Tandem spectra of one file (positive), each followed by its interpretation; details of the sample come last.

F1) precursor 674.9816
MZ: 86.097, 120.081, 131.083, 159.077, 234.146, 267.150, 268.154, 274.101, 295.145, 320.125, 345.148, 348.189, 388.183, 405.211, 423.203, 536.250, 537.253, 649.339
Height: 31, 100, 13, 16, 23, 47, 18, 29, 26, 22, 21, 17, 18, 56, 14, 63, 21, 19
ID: By mass alone: 159.077 C6H11N2O3+, 120.081 C8H10N+, 86.097 C5H12N+. Often a marker: 120.081 (phenylalanine immonium), 86.097 (leucine or isoleucine immonium); isomers are possible. tR 4.0 min.

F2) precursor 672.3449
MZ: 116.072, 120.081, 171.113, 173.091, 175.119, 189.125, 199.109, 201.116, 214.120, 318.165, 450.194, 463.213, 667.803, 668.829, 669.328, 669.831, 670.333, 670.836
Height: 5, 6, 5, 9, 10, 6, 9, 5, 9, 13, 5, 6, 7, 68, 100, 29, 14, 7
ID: By mass alone: 171.113 C8H15N2O2+, 120.081 C8H10N+. tR 3.2 min.

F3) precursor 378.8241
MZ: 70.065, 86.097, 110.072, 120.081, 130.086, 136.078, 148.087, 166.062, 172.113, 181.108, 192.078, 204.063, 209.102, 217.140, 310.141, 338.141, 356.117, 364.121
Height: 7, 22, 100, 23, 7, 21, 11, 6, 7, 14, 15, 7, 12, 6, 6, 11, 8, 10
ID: By mass alone: 148.087 C8H10N3+, 120.081 C8H10N+, 86.097 C5H12N+, 70.065 C4H8N+. Often a marker: 120.081 (phenylalanine immonium), 86.097 (leucine or isoleucine immonium); isomers are possible. tR 3.4 min.

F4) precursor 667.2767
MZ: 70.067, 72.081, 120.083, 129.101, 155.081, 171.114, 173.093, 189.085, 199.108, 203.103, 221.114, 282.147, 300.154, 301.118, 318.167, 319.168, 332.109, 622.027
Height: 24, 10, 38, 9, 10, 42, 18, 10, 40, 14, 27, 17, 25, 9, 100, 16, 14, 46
ann: -, C4H10N+, -, -, C7H11N2O2+, C8H15N2O2+, C7H13N2O3+, -, C9H15N2O3+, C8H15N2O4+, C8H17N2O5+, -, -, -, C13H24N3O6+, -, -, -
ID: Best ion formula, uncertain: C37H39N4O8+. The call may need more than this one scan. Confidence 0.55. tR 3.2 min.

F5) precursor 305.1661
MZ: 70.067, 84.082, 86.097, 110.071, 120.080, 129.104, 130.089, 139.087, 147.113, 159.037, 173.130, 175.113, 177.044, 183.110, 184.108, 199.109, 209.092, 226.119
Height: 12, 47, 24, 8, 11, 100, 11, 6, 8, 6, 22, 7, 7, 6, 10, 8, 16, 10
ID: By mass alone: 147.113 C6H15N2O2+, 139.087 C7H11N2O+, 110.071 C5H8N3+, 86.097 C5H12N+. Often a marker: 86.097 (leucine or isoleucine immonium); isomers are possible. tR 2.9 min.

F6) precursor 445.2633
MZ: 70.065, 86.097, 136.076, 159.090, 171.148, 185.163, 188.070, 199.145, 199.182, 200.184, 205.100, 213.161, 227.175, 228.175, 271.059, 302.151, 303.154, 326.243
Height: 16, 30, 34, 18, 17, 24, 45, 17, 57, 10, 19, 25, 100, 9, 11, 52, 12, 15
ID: By mass alone: 136.076 C8H10NO+, 86.097 C5H12N+, 70.065 C4H8N+. Often a marker: 136.076 (tyrosine immonium), 86.097 (leucine or isoleucine immonium), 70.065 (proline immonium); isomers are possible. tR 4.5 min.

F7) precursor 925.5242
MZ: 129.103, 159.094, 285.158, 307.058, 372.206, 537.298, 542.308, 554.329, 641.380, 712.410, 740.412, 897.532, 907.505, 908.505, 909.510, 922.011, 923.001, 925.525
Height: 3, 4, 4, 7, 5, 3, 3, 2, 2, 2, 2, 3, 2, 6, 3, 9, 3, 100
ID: Precursor loses CO to 897.532. By mass alone: 129.103 C6H13N2O+. tR 4.1 min.

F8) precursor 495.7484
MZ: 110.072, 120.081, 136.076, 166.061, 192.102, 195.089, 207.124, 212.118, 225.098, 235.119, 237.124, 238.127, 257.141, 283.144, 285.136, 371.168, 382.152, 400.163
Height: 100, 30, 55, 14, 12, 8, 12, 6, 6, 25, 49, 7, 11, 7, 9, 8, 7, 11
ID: By mass alone: 136.076 C8H10NO+, 120.081 C8H10N+, 110.072 C5H8N3+. Often a marker: 136.076 (tyrosine immonium), 120.081 (phenylalanine immonium), 110.072 (histidine immonium); isomers are possible. tR 3.6 min.

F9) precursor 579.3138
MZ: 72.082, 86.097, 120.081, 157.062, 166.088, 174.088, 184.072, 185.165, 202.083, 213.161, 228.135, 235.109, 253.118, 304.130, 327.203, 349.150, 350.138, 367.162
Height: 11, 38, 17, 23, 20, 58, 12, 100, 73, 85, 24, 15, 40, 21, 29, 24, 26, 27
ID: By mass alone: 174.088 C6H12N3O3+, 157.062 C6H9N2O3+, 120.081 C8H10N+, 86.097 C5H12N+. Often a marker: 120.081 (phenylalanine immonium); isomers are possible. Formula candidates: C27H43N6O8+ (93% of fragment height). tR 3.3 min.

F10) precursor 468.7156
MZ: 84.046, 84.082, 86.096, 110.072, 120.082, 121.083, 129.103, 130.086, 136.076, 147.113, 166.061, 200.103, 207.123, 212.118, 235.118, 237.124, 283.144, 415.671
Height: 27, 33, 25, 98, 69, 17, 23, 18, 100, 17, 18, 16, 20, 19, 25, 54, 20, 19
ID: By mass alone: 147.113 C6H15N2O2+, 136.076 C8H10NO+, 129.103 C6H13N2O+. Often a marker: 136.076 (tyrosine immonium); isomers are possible. tR 3.5 min.

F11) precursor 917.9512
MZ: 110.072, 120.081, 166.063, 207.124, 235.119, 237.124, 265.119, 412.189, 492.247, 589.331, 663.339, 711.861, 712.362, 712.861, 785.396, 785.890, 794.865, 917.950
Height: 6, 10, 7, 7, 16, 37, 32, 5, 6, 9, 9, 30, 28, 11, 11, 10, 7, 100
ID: By mass alone: 120.081 C8H10N+. Often a marker: 120.081 (phenylalanine immonium); isomers are possible. tR 3.5 min.

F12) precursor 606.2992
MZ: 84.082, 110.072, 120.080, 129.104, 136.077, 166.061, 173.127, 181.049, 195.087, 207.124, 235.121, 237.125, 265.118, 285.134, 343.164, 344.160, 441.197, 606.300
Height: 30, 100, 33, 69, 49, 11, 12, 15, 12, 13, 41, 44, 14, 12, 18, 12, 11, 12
ann: C5H10N+, C5H8N3+, C8H10N+, C6H13N2O+, -, C7H8N3O2+, -, C9H9O4+, C7H15O6+, -, -, C12H17N2O3+, C11H15N5O3+•, C14H21O6+, C11H27N4O6S+, -, C23H29N4O3S+, precursor
ID: Best ion formula, uncertain: C29H44N5O7S+. The call may need more than this one scan. Confidence 0.52. tR 3.9 min.

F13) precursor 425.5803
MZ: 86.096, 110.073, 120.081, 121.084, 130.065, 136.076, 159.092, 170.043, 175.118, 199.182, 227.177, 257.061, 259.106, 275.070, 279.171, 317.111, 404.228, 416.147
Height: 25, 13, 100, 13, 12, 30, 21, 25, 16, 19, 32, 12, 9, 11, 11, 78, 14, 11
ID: By mass alone: 159.092 C10H11N2+, 136.076 C8H10NO+, 130.065 C9H8N+, 120.081 C8H10N+, 86.096 C5H12N+. Often a marker: 159.092 (tryptophan immonium), 136.076 (tyrosine immonium), 120.081 (phenylalanine immonium); isomers are possible. tR 3.9 min.

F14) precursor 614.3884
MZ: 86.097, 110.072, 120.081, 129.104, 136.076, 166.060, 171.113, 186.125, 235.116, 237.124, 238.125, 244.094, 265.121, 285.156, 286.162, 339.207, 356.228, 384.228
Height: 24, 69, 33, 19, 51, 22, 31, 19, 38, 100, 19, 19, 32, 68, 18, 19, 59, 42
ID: By mass alone: 136.076 C8H10NO+, 120.081 C8H10N+, 86.097 C5H12N+. Often a marker: 136.076 (tyrosine immonium), 120.081 (phenylalanine immonium), 86.097 (leucine or isoleucine immonium); isomers are possible. tR 3.5 min.

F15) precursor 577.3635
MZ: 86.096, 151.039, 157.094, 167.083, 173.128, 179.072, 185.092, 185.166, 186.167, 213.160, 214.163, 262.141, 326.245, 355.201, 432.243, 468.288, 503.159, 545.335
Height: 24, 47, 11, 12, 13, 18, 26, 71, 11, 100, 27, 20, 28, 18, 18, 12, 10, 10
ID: By mass alone: 86.096 C5H12N+. Often a marker: 86.096 (leucine or isoleucine immonium); isomers are possible. tR 3.9 min.

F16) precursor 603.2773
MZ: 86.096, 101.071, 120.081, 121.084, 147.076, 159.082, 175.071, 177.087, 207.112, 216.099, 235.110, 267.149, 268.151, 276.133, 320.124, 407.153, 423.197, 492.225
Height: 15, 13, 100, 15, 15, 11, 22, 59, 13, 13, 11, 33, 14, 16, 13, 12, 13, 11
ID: By mass alone: 147.076 C5H11N2O3+, 120.081 C8H10N+, 86.096 C5H12N+. Often a marker: 120.081 (phenylalanine immonium), 86.096 (leucine or isoleucine immonium); isomers are possible. tR 3.9 min.

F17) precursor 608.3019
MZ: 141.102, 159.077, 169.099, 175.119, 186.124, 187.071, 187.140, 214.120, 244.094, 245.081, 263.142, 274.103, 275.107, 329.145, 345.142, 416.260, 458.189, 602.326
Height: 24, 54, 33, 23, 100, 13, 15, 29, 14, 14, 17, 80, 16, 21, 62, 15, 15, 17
ann: -, C6H11N2O3+, -, C6H15N4O2+, C8H16N3O2+, -, -, C9H16N3O3+, -, -, C17H20NaO+, -, -, -, -, -, -, -
ID: Best ion formula, uncertain: C25H43N7NaO9+. Another ion of the same compound would help confirm this. Confidence 0.64. tR 3.0 min.

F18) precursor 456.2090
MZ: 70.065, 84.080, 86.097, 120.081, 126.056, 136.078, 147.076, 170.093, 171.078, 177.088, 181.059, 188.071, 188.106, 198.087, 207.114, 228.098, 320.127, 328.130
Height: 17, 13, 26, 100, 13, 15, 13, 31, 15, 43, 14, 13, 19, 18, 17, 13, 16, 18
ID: Best ion formula, uncertain: C18H34NO12+. The call may need more than this one scan. tR 3.2 min.

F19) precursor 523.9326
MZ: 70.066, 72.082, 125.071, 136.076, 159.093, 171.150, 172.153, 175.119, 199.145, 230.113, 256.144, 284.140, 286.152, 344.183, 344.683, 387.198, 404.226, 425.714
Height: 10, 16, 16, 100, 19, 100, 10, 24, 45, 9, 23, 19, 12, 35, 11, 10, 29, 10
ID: By mass alone: 171.150 C9H19N2O+, 159.093 C10H11N2+, 136.076 C8H10NO+, 125.071 C6H9N2O+. Often a marker: 159.093 (tryptophan immonium), 136.076 (tyrosine immonium); isomers are possible. tR 3.4 min.

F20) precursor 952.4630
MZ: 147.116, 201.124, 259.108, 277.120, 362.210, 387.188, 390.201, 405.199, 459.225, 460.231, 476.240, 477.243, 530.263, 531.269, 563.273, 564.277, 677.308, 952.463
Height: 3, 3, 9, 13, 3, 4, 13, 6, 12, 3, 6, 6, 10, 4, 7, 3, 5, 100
ann: -, C9H17N2O3+, C14H15N2O3+, -, -, -, -, -, -, -, -, -, -, -, -, -, -, precursor
ID: Best ion formula, uncertain: C42H66N9O16+. Confidence 0.66. tR 3.5 min.

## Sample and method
Organism or sample type: Acinonyx jubatus
Acquired on: maXis
Health: healthy
Material: feces
Study: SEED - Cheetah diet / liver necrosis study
